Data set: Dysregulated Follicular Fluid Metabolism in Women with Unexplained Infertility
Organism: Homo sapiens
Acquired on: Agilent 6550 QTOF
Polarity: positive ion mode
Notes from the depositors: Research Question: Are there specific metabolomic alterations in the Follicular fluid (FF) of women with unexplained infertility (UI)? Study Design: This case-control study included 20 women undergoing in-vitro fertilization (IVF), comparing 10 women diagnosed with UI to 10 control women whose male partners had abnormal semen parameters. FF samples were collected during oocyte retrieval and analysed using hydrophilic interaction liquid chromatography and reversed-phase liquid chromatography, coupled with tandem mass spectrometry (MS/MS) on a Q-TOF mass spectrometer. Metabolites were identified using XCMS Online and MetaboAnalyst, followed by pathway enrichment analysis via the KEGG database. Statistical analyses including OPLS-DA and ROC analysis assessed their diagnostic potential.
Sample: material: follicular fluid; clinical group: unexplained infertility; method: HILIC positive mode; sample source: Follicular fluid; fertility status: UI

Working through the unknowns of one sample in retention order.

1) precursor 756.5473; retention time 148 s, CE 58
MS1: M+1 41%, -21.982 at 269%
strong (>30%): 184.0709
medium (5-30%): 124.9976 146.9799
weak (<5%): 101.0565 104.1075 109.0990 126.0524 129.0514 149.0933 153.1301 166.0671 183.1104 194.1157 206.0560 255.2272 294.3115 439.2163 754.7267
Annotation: Ion C42H79NO8P+, likely [M+H]+ of C42H78NO8P; structure open. Class: Glycerophospholipids. This scan alone may not settle the call. Estimated probability 0.92.
Fragment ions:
184.0709 C5H15NO4P+
124.9976 C2H6O4P+
109.0990 C8H13+

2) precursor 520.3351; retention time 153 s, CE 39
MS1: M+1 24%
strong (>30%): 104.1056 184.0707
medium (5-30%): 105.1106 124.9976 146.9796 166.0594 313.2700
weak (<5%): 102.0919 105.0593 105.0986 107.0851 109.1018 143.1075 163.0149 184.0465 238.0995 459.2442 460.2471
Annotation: Ion C26H51NO7P+, likely [M+H]+ of C26H50NO7P; structure open. Class: Glycerophospholipids. This scan alone may not settle the call. Estimated probability 0.91.
Fragment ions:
313.2700 C19H37O3+
184.0707 C5H15NO4P+
124.9976 C2H6O4P+
104.1056 C5H14NO+

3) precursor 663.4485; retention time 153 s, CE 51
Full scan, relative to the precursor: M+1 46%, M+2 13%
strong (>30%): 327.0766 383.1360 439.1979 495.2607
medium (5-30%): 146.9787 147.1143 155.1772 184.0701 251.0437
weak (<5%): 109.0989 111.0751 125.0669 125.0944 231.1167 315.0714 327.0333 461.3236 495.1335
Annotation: Likely Tris(2,4-di-tert-butylphenyl)phosphate, CC(C)(C)c1ccc(OP(=O)(Oc2ccc(C(C)(C)C)cc2C(C)(C)C)Oc2ccc(C(C)(C)C)cc2C(C)(C)C)c(C(C)(C)C)c1 or a close isomer (C42H63O4P, [M+H]+). Class: Organic phosphoric acids and derivatives. Estimated probability 0.78.
Fragment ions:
495.2607 C30H40O4P+
439.1979 C26H32O4P+
383.1360 C22H24O4P+
251.0437 C12H12O4P+
155.1772 C11H23+
147.1143 C11H15+
125.0944 C8H13O+
Structure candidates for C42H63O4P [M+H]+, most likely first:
Tris(2,4-di-tert-butylphenyl)phosphate, CC(C)(C)c1ccc(OP(=O)(Oc2ccc(C(C)(C)C)cc2C(C)(C)C)Oc2ccc(C(C)(C)C)cc2C(C)(C)C)c(C(C)(C)C)c1, p=0.41
tris(3,5-ditert-butylphenyl) phosphate, CC(C)(C)c1cc(OP(=O)(Oc2cc(C(C)(C)C)cc(C(C)(C)C)c2)Oc2cc(C(C)(C)C)cc(C(C)(C)C)c2)cc(C(C)(C)C)c1, p=0.03
other, p=0.56

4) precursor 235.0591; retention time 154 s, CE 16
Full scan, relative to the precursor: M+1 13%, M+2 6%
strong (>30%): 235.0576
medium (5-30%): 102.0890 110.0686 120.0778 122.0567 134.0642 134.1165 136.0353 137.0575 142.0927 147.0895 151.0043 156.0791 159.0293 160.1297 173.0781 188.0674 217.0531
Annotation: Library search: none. No formula scored well. By mass alone: 156.0791 C11H10N+.

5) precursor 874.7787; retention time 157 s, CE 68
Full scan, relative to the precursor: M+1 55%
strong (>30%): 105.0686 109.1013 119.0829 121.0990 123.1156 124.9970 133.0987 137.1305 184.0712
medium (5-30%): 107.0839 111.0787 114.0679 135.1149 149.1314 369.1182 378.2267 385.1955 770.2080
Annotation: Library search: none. No formula scored well. By mass alone: 135.1149 C10H15+, 123.1156 C9H15+, 107.0839 C8H11+, 105.0686 C8H9+.

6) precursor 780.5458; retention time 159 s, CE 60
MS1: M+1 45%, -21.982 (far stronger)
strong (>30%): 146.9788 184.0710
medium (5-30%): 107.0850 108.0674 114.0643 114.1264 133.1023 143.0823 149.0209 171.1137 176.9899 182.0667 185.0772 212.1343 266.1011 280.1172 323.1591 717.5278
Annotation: Best ion formula, uncertain: C42H80NNaO8P+. This scan alone may not settle the call. Estimated probability 0.75.
Fragment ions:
176.9899 C3H7NaO5P+
149.0209 C8H5O3+
114.1264 C7H16N+
107.0850 C8H11+

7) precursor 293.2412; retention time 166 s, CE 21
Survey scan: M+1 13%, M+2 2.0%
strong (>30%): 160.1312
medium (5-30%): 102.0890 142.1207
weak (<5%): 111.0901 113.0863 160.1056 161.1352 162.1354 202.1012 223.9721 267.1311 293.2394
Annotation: [M+H]+ of C14H32N2O4; best candidate, uncertain: Edetol, CC(O)CN(CCN(CC(C)O)CC(C)O)CC(C)O. Class: Organonitrogen compounds. Estimated probability 0.53.
Fragment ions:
293.2394 C14H33N2O4+ (precursor)
160.1312 C8H18NO2+
142.1207 C8H16NO+
Structure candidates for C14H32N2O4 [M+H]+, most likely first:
Edetol, CC(O)CN(CCN(CC(C)O)CC(C)O)CC(C)O, p=0.53
other, p=0.47

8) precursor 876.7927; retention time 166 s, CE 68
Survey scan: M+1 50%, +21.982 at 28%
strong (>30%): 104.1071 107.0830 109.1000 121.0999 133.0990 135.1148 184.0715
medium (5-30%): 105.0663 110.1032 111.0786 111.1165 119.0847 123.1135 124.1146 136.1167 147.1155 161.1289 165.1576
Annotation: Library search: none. No formula scored well. By mass alone: 147.1155 C11H15+, 121.0999 C9H13+, 109.1000 C8H13+.

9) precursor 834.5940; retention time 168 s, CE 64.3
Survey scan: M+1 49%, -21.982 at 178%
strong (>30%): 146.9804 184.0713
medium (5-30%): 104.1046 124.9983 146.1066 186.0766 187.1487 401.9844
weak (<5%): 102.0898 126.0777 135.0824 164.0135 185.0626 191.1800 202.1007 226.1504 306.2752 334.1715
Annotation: [M+H]+ of PC 40:6, C48H84NO8P. This scan alone may not settle the call. Estimated probability 0.91.
Fragment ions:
184.0713 C5H15NO4P+
124.9983 C2H6O4P+
102.0898 C5H12NO+

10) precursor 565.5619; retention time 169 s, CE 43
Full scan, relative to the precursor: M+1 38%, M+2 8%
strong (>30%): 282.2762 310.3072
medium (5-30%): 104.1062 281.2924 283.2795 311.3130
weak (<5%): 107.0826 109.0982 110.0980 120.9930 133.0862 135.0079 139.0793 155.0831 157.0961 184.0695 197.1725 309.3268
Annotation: [M+H]+ of C36H72N2O2; a weak lead is N-[2-(hexadecanoylamino)ethyl]octadecanamide, CCCCCCCCCCCCCCCCCC(=O)NCCNC(=O)CCCCCCCCCCCCCCC or something close to it. Class: Fatty Acyls. Estimated probability 0.63.
Fragment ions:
310.3072 C20H40NO+
282.2762 C18H36NO+
281.2924 C18H37N2+
104.1062 C5H14NO+
Structure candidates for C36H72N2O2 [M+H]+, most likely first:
N-[2-(hexadecanoylamino)ethyl]octadecanamide, CCCCCCCCCCCCCCCCCC(=O)NCCNC(=O)CCCCCCCCCCCCCCC, p=0.63
other, p=0.37

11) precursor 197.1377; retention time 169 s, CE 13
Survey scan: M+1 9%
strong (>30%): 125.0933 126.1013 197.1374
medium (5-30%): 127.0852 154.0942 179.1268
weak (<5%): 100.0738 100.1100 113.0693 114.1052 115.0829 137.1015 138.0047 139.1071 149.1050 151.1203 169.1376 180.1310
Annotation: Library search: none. Formula candidates: C9H17N4O+ 0.51. The first would be C9H16N4O as [M+H]+. Under C9H17N4O+: peaks explained: 179.1268 C9H15N4+, 127.0852 C6H11N2O+, 126.1013 C6H12N3+, 113.0693 C5H9N2O+, 100.1100 C6H14N+, 100.0738 C5H10NO+. Precursor loses H2O to 179.1268.

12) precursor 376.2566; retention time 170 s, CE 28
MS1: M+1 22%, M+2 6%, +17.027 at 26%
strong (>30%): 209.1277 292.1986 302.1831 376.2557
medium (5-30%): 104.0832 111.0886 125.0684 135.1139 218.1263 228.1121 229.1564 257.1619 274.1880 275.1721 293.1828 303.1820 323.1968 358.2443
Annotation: Ion C21H34N3O3+, likely [M+H]+ of C21H33N3O3; structure open. Estimated probability 0.75.
Fragment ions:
376.2557 C21H34N3O3+ (precursor)
358.2443 C21H32N3O2+ loss of H2O
302.1831 C17H24N3O2+ loss of C4H10O
293.1828 C16H25N2O3+ loss of C5H9N
292.1986 C16H26N3O2+ loss of C5H8O
275.1721 C16H23N2O2+
274.1880 C16H24N3O+
257.1619 C16H21N2O+
229.1564 C16H21O+
228.1121 C15H16O2+•
218.1263 C12H16N3O+
Structure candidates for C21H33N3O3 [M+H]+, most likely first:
CC(C)(C)C(=O)Nc1cc(NC(=O)C(C)(C)C)cc(NC(=O)C(C)(C)C)c1, p=0.38
other, p=0.62

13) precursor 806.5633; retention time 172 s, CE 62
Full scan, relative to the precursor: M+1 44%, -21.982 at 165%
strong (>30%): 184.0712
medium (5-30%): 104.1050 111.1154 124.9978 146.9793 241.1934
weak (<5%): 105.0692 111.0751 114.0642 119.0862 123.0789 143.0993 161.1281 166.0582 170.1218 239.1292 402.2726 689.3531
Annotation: Ion C46H81NO8P+, likely [M+H]+ of C46H80NO8P; structure open. Class: Glycerophospholipids. Estimated probability 0.89.
Fragment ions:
184.0712 C5H15NO4P+
124.9978 C2H6O4P+
111.1154 C8H15+
104.1050 C5H14NO+

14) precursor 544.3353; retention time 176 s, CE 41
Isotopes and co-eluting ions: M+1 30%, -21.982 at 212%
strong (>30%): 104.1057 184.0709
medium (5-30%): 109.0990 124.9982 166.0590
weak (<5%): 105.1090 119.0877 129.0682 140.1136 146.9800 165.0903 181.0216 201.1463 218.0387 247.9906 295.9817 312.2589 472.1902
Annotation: Probably LPC 20:4, C28H50NO7P, as [M+H]+. Estimated probability 0.87.
Fragment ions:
184.0709 C5H15NO4P+
124.9982 C2H6O4P+
109.0990 C8H13+
104.1057 C5H14NO+

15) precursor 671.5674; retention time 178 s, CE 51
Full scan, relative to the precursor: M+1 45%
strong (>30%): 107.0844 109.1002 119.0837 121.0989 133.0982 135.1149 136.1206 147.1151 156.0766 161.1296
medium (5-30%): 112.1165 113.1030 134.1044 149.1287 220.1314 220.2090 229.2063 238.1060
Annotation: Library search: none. No formula scored well. By mass alone: 147.1151 C11H15+, 135.1149 C10H15+, 119.0837 C9H11+, 109.1002 C8H13+, 107.0844 C8H11+.

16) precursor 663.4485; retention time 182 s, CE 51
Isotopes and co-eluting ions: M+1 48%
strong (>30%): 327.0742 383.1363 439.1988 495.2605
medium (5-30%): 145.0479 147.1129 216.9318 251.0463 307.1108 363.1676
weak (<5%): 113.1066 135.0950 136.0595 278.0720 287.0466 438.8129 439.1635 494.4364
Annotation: Likely Tris(2,4-di-tert-butylphenyl)phosphate, CC(C)(C)c1ccc(OP(=O)(Oc2ccc(C(C)(C)C)cc2C(C)(C)C)Oc2ccc(C(C)(C)C)cc2C(C)(C)C)c(C(C)(C)C)c1 or a close isomer (C42H63O4P, [M+H]+). Class: Organic phosphoric acids and derivatives. Estimated probability 0.78.
Fragment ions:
495.2605 C30H40O4P+
439.1988 C26H32O4P+
383.1363 C22H24O4P+
363.1676 C20H28O4P+
327.0742 C18H16O4P+
Structure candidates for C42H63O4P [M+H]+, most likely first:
Tris(2,4-di-tert-butylphenyl)phosphate, CC(C)(C)c1ccc(OP(=O)(Oc2ccc(C(C)(C)C)cc2C(C)(C)C)Oc2ccc(C(C)(C)C)cc2C(C)(C)C)c(C(C)(C)C)c1, p=0.41
tris(3,5-ditert-butylphenyl) phosphate, CC(C)(C)c1cc(OP(=O)(Oc2cc(C(C)(C)C)cc(C(C)(C)C)c2)Oc2cc(C(C)(C)C)cc(C(C)(C)C)c2)cc(C(C)(C)C)c1, p=0.03
other, p=0.56

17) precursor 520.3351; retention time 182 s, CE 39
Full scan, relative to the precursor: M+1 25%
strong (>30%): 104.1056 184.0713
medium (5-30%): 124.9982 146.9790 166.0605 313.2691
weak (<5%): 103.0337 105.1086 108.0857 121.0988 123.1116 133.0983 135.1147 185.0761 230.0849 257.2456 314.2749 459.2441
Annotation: Ion C26H51NO7P+, likely [M+H]+ of C26H50NO7P; structure open. Class: Glycerophospholipids. Estimated probability 0.85.
Fragment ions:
184.0713 C5H15NO4P+
166.0605 C5H13NO3P+
124.9982 C2H6O4P+
104.1056 C5H14NO+

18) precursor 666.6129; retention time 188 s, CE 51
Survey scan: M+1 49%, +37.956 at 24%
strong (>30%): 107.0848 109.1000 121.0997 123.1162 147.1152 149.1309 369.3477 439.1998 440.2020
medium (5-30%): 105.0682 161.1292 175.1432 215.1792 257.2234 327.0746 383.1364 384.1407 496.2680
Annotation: Ion C45H80NO2+, likely [M+NH4]+ of C45H76O2; structure open. Class: Steroids and steroid derivatives. Estimated probability 0.81.
Fragment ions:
369.3477 C27H45+
257.2234 C19H29+
149.1309 C11H17+
147.1152 C11H15+
123.1162 C9H15+
121.0997 C9H13+
109.1000 C8H13+
107.0848 C8H11+
105.0682 C8H9+

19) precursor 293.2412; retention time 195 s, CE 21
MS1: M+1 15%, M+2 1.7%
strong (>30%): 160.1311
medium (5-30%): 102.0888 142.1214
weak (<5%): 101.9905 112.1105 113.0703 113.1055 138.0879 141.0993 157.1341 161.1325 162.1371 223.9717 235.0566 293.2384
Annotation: [M+H]+ of C14H32N2O4; best candidate, uncertain: Edetol, CC(O)CN(CCN(CC(C)O)CC(C)O)CC(C)O. Class: Organonitrogen compounds. Estimated probability 0.53.
Fragment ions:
293.2384 C14H33N2O4+ (precursor)
160.1311 C8H18NO2+
142.1214 C8H16NO+
Structure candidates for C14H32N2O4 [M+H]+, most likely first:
Edetol, CC(O)CN(CCN(CC(C)O)CC(C)O)CC(C)O, p=0.53
other, p=0.47

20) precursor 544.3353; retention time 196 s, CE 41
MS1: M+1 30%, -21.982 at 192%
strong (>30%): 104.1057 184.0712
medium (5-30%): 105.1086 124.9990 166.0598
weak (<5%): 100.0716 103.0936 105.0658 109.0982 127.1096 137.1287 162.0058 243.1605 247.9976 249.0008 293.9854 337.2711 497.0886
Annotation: Probably LPC 20:4, C28H50NO7P, as [M+H]+. Estimated probability 0.85.
Fragment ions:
184.0712 C5H15NO4P+
166.0598 C9H10O3+•
124.9990 C2H6O4P+
104.1057 C5H14NO+

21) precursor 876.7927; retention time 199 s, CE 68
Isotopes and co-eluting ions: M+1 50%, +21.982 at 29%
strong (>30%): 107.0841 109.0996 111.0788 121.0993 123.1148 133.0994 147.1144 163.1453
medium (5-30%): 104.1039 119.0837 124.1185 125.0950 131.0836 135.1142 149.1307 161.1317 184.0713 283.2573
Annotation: Best ion formula, uncertain: C55H106NO6+.
Fragment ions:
184.0713 C9H12O4+•
149.1307 C11H17+
147.1144 C11H15+
133.0994 C10H13+
131.0836 C10H11+
125.0950 C8H13O+
123.1148 C9H15+
121.0993 C9H13+
119.0837 C9H11+
111.0788 C7H11O+
109.0996 C8H13+
107.0841 C8H11+

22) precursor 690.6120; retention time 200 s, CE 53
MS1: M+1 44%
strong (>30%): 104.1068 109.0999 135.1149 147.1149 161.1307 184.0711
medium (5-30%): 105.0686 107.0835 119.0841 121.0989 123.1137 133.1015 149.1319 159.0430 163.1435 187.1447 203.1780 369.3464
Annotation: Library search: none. No formula scored well. By mass alone: 161.1307 C12H17+, 147.1149 C11H15+, 135.1149 C10H15+, 119.0841 C9H11+, 109.0999 C8H13+, 105.0686 C8H9+.

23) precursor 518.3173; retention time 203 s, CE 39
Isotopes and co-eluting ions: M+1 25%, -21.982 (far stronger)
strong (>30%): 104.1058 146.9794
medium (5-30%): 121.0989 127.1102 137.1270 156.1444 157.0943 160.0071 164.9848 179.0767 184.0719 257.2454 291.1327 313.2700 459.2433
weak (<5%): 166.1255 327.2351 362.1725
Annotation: Probably LPC 16:0, C24H50NO7P, as [M+Na]+. Estimated probability 0.87.
Fragment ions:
459.2433 C21H41NaO7P+ loss of C3H9N
313.2700 C19H37O3+
291.1327 C13H24O5P+
257.2454 C16H33O2+
146.9794 C2H5NaO4P+
127.1102 C8H15O+
121.0989 C9H13+
104.1058 C5H14NO+

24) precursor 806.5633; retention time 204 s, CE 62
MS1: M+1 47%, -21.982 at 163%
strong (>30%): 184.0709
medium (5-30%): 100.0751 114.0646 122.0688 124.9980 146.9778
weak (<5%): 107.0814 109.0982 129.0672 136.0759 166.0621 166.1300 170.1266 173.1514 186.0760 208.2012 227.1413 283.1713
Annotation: Ion C46H81NO8P+, likely [M+H]+ of C46H80NO8P; structure open. Class: Glycerophospholipids. Estimated probability 0.87.
Fragment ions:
184.0709 C5H15NO4P+
124.9980 C2H6O4P+
100.0751 C5H10NO+

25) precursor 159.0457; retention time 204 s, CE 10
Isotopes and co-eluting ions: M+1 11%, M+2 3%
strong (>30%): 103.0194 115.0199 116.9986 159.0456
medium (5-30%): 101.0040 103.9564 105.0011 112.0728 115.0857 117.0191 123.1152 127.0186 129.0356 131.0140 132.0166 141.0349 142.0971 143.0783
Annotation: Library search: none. No formula scored well. Precursor loses H2O to 141.0349, C2H4 to 131.0140, CH4O to 127.0186, C3H6 to 116.9986.
